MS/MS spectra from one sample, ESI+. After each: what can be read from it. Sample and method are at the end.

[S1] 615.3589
51.056:12 52.918:10 87.044:33[C4H7O2+] 89.059:88[C4H9O2+] 121.091:11 133.085:100 134.089:28 149.059:36[C9H9O2+] 161.924:12 165.054:65[C9H9O3+] 167.070:17[C9H11O3+] 177.112:29[C8H17O4+] 181.086:79[C10H13O3+] 182.089:28 183.101:13[C10H15O3+] 199.095:28[C10H15O4+] 209.082:38 257.323:14 319.392:14 349.182:21 393.205:27 415.247:14 463.553:15 507.282:12 580.304:13 597.243:42
Best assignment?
Tentative composition C28H55O14+. This spectrum alone may not be enough to confirm it. Estimated probability 0.51. RT 324 s.

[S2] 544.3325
89.059:9[C4H9O2+] 113.059:3 133.085:9 157.085:2 183.101:3 201.111:100[C10H17O4+] 227.127:3 245.137:25[C12H21O5+] 289.163:22[C14H25O6+] 333.190:7 377.216:3
What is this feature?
[M+NH4]+ of C24H46O12; best candidate, uncertain: O=C(CCCCCCC(=O)OCCOCCOCCOCCO)OCCOCCOCCOCCO. Likely class: Fatty Acyls. Estimated probability 0.61. RT 327 s.
Possible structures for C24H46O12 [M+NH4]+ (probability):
- 0.61 O=C(CCCCCCC(=O)OCCOCCOCCOCCO)OCCOCCOCCOCCO
- 0.39 not listed

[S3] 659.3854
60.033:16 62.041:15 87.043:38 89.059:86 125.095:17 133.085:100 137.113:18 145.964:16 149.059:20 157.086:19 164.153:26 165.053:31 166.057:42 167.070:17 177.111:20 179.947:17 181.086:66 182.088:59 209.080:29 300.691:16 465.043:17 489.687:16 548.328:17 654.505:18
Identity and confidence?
By mass alone: 89.059 C4H9O2+. Possible markers: 89.059 (polyethylene glycol unit). Formula: undetermined. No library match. RT 330 s.

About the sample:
Source given for the study: environmental samples
Instrument: LTQ Orbitrap Elite
Study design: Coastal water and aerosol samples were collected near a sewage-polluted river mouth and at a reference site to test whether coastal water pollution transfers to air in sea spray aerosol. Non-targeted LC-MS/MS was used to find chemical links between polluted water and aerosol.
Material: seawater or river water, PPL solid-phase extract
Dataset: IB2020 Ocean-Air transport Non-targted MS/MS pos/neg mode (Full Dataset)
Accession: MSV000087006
